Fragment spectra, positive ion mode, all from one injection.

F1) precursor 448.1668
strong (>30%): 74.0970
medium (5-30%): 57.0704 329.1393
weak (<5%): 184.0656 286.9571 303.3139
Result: By mass alone: 74.0970 C4H12N+, 57.0704 C4H9+. No confident formula. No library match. RT = 9.8 min

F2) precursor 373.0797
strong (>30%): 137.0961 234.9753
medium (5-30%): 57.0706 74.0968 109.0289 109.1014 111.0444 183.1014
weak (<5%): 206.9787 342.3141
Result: Ion formula probably C20H22BrO2+. Another ion of the same compound would help confirm this. Estimated probability 0.70. RT = 9.8 min.
Annotated peaks: m/z 57.0706 C4H9+ | m/z 109.0289 C6H5O2+ | m/z 109.1014 C8H13+ | m/z 111.0444 C6H7O2+ | m/z 137.0961 C9H13O+ | m/z 234.9753 C11H8BrO+

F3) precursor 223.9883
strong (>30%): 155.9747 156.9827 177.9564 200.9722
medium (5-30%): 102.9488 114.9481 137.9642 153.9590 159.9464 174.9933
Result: Reads as inorganic or metal-containing ion. Estimated probability 0.80. RT = 9.8 min

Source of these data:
Source given for the study: environmental samples
Instrument: Q Exactive
Material: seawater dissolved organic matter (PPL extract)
Setting: shipboard incubation experiment
Method: LC-MS/MS positive mode, Q Exactive
Title: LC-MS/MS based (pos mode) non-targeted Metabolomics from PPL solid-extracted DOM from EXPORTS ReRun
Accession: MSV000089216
